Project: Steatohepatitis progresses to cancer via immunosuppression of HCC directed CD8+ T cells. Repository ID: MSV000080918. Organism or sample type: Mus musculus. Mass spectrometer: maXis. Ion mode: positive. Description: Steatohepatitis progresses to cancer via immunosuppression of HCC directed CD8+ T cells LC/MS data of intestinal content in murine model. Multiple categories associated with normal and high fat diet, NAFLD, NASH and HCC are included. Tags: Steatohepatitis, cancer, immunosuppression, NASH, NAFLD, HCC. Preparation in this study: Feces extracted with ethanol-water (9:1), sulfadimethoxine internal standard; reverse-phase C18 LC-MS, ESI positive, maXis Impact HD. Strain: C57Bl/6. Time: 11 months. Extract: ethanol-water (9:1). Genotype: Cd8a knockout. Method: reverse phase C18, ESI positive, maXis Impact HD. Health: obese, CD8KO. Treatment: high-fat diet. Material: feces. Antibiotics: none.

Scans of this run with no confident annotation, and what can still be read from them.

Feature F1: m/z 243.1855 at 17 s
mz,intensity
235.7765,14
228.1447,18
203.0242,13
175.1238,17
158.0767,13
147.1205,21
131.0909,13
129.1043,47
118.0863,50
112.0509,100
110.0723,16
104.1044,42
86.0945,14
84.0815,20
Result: Precursor loses C5H8 to 175.1238. By mass alone: 84.0815 C5H10N+. No confident formula. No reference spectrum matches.

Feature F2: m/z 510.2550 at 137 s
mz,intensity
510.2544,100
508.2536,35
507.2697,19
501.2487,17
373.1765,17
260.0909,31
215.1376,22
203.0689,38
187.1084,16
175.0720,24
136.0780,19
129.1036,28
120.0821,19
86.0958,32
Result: By mass alone: 86.0958 C5H12N+. No confident formula. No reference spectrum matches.

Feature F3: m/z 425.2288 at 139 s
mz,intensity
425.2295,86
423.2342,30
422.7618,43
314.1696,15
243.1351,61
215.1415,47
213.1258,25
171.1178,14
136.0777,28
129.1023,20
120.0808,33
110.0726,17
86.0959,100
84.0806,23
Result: By mass alone: 86.0959 C5H12N+, 84.0806 C5H10N+. Ranked ion formulas (unconfirmed): C21H33N2O7+ (77% of fragment height). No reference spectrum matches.

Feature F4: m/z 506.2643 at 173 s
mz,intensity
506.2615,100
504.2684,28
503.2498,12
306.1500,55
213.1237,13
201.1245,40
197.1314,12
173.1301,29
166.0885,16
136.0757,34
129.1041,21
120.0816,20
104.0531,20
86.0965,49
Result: By mass alone: 86.0965 C5H12N+. No confident formula. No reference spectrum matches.

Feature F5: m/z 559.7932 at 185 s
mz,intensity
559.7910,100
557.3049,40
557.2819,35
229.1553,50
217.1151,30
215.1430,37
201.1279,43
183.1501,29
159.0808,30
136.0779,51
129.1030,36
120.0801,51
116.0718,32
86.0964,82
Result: By mass alone: 116.0718 C5H10NO2+, 86.0964 C5H12N+. No confident formula. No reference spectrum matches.

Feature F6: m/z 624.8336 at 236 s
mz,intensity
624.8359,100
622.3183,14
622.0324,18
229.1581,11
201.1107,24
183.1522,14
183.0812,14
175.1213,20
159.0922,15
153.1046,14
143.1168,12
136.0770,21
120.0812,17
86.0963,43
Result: By mass alone: 153.1046 C8H13N2O+, 86.0963 C5H12N+. No confident formula. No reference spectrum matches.

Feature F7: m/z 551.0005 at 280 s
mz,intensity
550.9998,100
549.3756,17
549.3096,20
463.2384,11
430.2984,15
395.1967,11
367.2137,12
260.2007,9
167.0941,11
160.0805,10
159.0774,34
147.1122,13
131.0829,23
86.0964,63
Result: By mass alone: 147.1122 C6H15N2O2+, 86.0964 C5H12N+. No confident formula. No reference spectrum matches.

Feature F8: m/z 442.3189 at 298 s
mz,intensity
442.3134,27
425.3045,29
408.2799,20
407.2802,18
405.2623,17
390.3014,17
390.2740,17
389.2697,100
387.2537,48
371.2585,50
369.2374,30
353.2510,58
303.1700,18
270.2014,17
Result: Ion formula probably C24H44NO6+.
Peaks: m/z 353.2510 C24H33O2+ (loss of H11NO4) | m/z 371.2585 C24H35O3+ (loss of H9NO3) | m/z 389.2697 C24H37O4+ (loss of 2 H2O + NH3) | m/z 407.2802 C24H39O5+ (loss of H2O + NH3) | m/z 408.2799 C23H38NO5+ (loss of CH6O) | m/z 442.3134 C24H44NO6+ precursor

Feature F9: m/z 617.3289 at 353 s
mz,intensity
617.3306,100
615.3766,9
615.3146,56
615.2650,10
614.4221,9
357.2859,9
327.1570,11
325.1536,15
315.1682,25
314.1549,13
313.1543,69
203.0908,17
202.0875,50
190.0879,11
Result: Ion formula probably C33H44N4NaO6+. What was isolated is the M+2 isotope of that ion.

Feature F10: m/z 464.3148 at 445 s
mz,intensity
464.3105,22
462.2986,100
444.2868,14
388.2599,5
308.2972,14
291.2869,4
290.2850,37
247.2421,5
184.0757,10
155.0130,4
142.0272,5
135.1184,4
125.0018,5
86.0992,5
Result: Ion formula C23H47NO6P+; adduct and structure open.

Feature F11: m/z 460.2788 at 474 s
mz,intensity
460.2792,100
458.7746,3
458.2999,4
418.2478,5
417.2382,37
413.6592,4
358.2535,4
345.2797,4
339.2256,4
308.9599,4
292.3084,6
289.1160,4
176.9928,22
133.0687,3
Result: Tentatively the lipid LPE O-16:1 (C21H44NO6P, [M+Na]+). This scan alone may not settle the call.
Peaks: m/z 176.9928 C3H7NaO5P+ | m/z 289.1160 C11H23NaO5P+ (loss of C10H21NO) | m/z 417.2382 C19H39NaO6P+ (loss of C2H5N) | m/z 460.2792 C21H44NNaO6P+ precursor

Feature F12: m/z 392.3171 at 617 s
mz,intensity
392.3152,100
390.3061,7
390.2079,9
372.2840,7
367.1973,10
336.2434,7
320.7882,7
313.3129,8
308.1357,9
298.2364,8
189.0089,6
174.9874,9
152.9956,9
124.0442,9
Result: Ion formula C22H43NNaO3+; adduct and structure open. Another ion of the same compound would help confirm this.

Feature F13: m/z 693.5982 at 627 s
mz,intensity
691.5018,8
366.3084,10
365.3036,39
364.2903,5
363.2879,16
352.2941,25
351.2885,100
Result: Ranked ion formulas (unconfirmed): C43H82O4P+ (83% of fragment height). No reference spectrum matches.
